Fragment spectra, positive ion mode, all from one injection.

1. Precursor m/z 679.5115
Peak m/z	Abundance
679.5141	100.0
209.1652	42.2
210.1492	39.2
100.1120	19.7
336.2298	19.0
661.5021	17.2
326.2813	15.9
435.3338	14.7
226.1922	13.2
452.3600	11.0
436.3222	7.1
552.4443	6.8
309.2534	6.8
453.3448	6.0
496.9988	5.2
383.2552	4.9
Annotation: Ion C36H67N6O6+, likely [M+H]+ of C36H66N6O6; structure open. Likely class: Lactams. tR 4.9 min.
Possible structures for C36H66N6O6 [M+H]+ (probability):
  O=C1CCCCC(=O)NCCCCCCNC(=O)CCCCC(=O)NCCCCCCNC(=O)CCCCC(=O)NCCCCCCN1 (0.49)
  CC(C)CC1CNC(=O)CCCCC(=O)NCC(CC(C)C)NC(=O)CCCCC(=O)NC(CC(C)C)CNC(=O)CCCCC(=O)N1 (in silico) (0.04)
  something else (0.47)
Peaks:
  100.1120 = C6H14N+
  209.1652 = C12H21N2O+
  210.1492 = C12H20NO2+
  309.2534 = C18H33N2O2+
  452.3600 = C24H46N5O3+
  453.3448 = C26H47NO5+•
  661.5021 = C36H65N6O5+ (H2O lost)
  679.5141 = C36H67N6O6+ (precursor)

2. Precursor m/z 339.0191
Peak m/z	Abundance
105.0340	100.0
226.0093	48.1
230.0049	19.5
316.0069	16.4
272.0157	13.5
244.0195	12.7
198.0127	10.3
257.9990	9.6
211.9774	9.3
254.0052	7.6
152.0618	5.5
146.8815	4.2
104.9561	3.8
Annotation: Likely iron adduct ion: FeC16H13NO4+. tR 5.0 min.

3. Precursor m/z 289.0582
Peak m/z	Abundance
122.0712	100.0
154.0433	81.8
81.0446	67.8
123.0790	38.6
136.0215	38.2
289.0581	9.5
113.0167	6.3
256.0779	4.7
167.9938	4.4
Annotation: [M+H]+ of C13H12N4S2, probably Cc1ncc(CSc2nc3ccccc3s2)c(N)n1. tR 4.9 min.
Possible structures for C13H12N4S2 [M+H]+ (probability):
  Cc1ncc(CSc2nc3ccccc3s2)c(N)n1 (0.74)
  something else (0.26)
Peaks:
  81.0446 = C4H5N2+
  113.0167 = C4H5N2S+ (C9H8N2S lost)
  122.0712 = C6H8N3+ from *Cc1cnc(C)nc1N
  123.0790 = C6H9N3+•
  136.0215 = C7H6NS+ from *c1nc2ccccc2s1
  154.0433 = C6H8N3S+ from *SCc1cnc(C)nc1N
  167.9938 = C7H6NS2+ from *Sc1nc2ccccc2s1
  289.0581 = C13H13N4S2+ (precursor)

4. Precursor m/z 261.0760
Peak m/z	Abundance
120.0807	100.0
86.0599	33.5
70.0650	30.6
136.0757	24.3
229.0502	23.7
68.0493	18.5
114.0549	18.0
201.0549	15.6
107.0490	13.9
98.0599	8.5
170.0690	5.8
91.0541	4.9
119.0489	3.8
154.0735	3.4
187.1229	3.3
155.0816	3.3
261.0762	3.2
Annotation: Losses from the precursor: CH4O to 229.0502, C2H4O2 to 201.0549. By mass alone: 114.0549 C5H8NO2+, 107.0490 C7H7O+, 98.0599 C5H8NO+, 86.0599 C4H8NO+, 70.0650 C4H8N+, 68.0493 C4H6N+. Often a marker: 70.0650 (proline immonium); isomers are possible. tR 4.7 min.

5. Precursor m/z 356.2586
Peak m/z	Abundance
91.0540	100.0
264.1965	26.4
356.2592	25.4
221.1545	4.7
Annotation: Ion C23H34NO2+, likely [M+H]+ of C23H33NO2; structure open. tR 5.1 min.
Peaks:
  91.0540 = C7H7+
  264.1965 = C16H26NO2+ (C7H8 lost)
  356.2592 = C23H34NO2+ (precursor)

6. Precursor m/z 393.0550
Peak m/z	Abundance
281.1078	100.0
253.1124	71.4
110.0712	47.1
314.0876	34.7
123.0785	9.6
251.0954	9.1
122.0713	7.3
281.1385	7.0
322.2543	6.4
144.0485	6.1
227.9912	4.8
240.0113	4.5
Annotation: By mass alone: 122.0713 C6H8N3+, 110.0712 C5H8N3+. Often a marker: 110.0712 (histidine immonium); isomers are possible. tR 4.5 min.

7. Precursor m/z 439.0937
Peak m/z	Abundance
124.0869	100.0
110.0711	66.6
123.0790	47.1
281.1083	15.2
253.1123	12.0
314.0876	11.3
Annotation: By mass alone: 124.0869 C6H10N3+, 110.0711 C5H8N3+. Often a marker: 110.0711 (histidine immonium); isomers are possible. tR 4.8 min.

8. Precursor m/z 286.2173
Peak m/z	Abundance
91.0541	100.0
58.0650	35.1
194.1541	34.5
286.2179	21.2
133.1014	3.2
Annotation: Ion C19H28NO+, likely [M]+ of C19H28NO; structure open. tR 4.8 min.
Peaks:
  58.0650 = C3H8N+
  91.0541 = C7H7+ (C12H21NO lost)
  194.1541 = C12H20NO+ (C7H8 lost)
  286.2179 = C19H28NO+ (precursor)

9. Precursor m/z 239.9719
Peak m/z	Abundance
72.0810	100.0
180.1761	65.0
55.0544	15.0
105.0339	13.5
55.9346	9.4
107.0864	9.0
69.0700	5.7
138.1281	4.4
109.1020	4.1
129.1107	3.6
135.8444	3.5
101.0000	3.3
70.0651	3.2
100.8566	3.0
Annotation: No annotation. tR 5.0 min.

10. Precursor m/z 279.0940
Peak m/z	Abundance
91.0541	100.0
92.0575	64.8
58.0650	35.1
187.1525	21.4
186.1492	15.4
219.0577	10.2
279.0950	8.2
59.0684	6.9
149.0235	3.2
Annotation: The ion is C18H16OP+. Much of the strong signal is not assigned to this ion. tR 4.5 min.

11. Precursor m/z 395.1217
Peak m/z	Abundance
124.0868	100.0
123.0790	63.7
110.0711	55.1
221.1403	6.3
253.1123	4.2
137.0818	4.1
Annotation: By mass alone: 124.0868 C6H10N3+, 110.0711 C5H8N3+. Often a marker: 110.0711 (histidine immonium); isomers are possible. tR 4.7 min.

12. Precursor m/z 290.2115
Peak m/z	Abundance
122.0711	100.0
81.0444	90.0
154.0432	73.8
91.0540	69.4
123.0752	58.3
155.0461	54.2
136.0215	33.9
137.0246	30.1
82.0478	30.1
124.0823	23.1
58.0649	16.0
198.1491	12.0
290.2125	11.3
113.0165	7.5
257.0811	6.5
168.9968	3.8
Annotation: Ion formula probably C18H28NO2+. Much of the strong signal is not assigned to this ion. tR 4.9 min.

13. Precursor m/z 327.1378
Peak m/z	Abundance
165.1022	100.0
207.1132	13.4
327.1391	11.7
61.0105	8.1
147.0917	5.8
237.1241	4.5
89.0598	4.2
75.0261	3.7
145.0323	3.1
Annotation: Ranked ion formulas (unconfirmed): C15H23N2O4S+ (74% of fragment height). If right, neutral C15H22N2O4S, [M+H]+. Assuming C15H23N2O4S+: fragment formulas: 237.1241 C12H17N2O3+, 207.1132 C11H15N2O2+, 165.1022 C9H13N2O+, 147.0917 C9H11N2+, 61.0105 C2H5S+. tR 4.9 min.

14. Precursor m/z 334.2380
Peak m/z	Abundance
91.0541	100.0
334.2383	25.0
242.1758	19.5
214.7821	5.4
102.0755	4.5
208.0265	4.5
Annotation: Tentatively carbetapentane, CCN(CC)CCOCCOC(=O)C1(c2ccccc2)CCCC1 or a related isomer (C20H31NO3, [M+H]+). tR 4.5 min.
Possible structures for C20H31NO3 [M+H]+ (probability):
  carbetapentane, CCN(CC)CCOCCOC(=O)C1(c2ccccc2)CCCC1 (0.49)
  something else (0.51)
Peaks:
  91.0541 = C7H7+
  242.1758 = C13H24NO3+ (C7H8 lost)
  334.2383 = C20H32NO3+ (precursor)

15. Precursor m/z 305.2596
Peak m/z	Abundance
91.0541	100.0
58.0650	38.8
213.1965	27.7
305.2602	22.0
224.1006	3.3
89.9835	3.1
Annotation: Ion formula probably C19H33N2O+. tR 4.8 min.
Peaks:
  58.0650 = C3H8N+
  91.0541 = C7H7+
  213.1965 = C12H25N2O+ (C7H8 lost)
  305.2602 = C19H33N2O+ (precursor)

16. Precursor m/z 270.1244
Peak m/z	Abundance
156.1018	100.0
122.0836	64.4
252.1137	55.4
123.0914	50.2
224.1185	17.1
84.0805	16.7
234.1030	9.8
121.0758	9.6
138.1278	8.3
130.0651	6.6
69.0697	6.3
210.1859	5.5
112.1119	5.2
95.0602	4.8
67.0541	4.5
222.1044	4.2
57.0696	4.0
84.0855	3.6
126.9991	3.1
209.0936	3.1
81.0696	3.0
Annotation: Ion C15H16N3O2+, likely [M+H]+ of C15H15N3O2; structure open. tR 4.8 min.
Peaks:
  57.0696 = C4H9+
  67.0541 = C5H7+
  69.0697 = C5H9+
  84.0805 = C5H10N+ (C10H6N2O2 lost)
  95.0602 = C5H7N2+ (C10H9NO2 lost)
  121.0758 = C7H9N2+ (C8H7NO2 lost)
  122.0836 = C7H10N2+•
  123.0914 = C7H11N2+ (C8H5NO2 lost)
  130.0651 = C9H8N+ (C6H8N2O2 lost)
  224.1185 = C14H14N3+ (CH2O2 lost)
  234.1030 = C15H12N3+ (2 H2O lost)
  252.1137 = C15H14N3O+ (H2O lost)

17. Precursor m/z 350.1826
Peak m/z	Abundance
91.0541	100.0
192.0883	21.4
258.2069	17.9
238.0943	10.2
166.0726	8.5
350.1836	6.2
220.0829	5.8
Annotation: Ranked ion formulas (unconfirmed): C16H24N5O4+ (72% of fragment height). If right, neutral C16H23N5O4, [M+H]+. Assuming C16H24N5O4+: fragments: 220.0829 C9H10N5O2+, 192.0883 C8H10N5O+, 166.0726 C6H8N5O+, 91.0541 C7H7+. tR 5.1 min.

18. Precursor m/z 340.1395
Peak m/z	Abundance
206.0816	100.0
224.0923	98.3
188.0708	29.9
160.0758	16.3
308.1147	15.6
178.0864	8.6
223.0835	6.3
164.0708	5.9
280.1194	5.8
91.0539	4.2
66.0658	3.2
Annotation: Ion C16H22NO7+, likely [M+H]+ of C16H21NO7; structure open. tR 4.7 min.
Peaks:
  91.0539 = C7H7+
  160.0758 = C10H10NO+ (C6H12O6 lost)
  164.0708 = C9H10NO2+ (C7H12O5 lost)
  178.0864 = C10H12NO2+ (C6H10O5 lost)
  188.0708 = C11H10NO2+ (C5H12O5 lost)
  206.0816 = C11H12NO3+ (C5H10O4 lost)
  224.0923 = C11H14NO4+ (C5H8O3 lost)

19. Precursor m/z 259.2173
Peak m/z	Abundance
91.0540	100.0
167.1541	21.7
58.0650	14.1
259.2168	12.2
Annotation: Ion C17H27N2+, likely [M+H]+ of C17H26N2; structure open. tR 4.9 min.
Peaks:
  58.0650 = C3H8N+
  91.0540 = C7H7+ (C10H20N2 lost)
  167.1541 = C10H19N2+ (C7H8 lost)
  259.2168 = C17H27N2+ (precursor)

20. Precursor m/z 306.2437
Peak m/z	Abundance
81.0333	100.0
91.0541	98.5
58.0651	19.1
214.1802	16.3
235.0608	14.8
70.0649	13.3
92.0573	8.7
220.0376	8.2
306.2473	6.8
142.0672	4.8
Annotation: Ion formula probably C19H32NO2+. tR 4.8 min.
Peaks:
  58.0651 = C3H8N+
  70.0649 = C4H8N+
  81.0333 = C5H5O+
  91.0541 = C7H7+
  214.1802 = C12H24NO2+ (C7H8 lost)

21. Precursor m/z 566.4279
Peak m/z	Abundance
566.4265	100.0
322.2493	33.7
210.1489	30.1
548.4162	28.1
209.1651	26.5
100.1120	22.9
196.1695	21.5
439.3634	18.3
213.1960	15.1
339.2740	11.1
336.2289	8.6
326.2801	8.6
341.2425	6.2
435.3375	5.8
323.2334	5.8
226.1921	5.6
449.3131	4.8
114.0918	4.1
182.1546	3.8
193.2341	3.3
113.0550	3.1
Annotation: Ion C30H56N5O5+, likely [M+H]+ of C30H55N5O5; structure open. tR 4.6 min.
Peaks:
  100.1120 = C6H14N+
  114.0918 = C6H12NO+
  182.1546 = C11H20NO+
  196.1695 = C12H22NO+
  209.1651 = C12H21N2O+
  210.1489 = C12H20NO2+
  213.1960 = C12H25N2O+
  322.2493 = C18H32N3O2+
  323.2334 = C18H31N2O3+
  326.2801 = C18H36N3O2+
  339.2740 = C18H35N4O2+
  341.2425 = C18H33N2O4+
  435.3375 = C29H43N2O+ (CH13N3O4 lost)
  439.3634 = C24H47N4O3+ (C6H9NO2 lost)
  548.4162 = C30H54N5O4+ (H2O lost)
  566.4265 = C30H56N5O5+ (precursor)

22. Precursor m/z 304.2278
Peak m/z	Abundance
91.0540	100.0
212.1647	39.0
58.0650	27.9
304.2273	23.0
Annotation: Ion C19H30NO2+, likely [M]+ of C19H30NO2; structure open. tR 4.9 min.
Peaks:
  58.0650 = C3H8N+
  91.0540 = C7H7+
  212.1647 = C12H22NO2+ (C7H8 lost)
  304.2273 = C19H30NO2+ (precursor)

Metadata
Organism or sample type: Escherichia coli
MS platform: Orbitrap ID-X
Study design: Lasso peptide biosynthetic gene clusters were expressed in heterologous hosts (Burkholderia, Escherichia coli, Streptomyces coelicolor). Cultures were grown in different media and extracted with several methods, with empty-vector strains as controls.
Extract: butanol
Method: Orbitrap ID-X LC-MS/MS
Data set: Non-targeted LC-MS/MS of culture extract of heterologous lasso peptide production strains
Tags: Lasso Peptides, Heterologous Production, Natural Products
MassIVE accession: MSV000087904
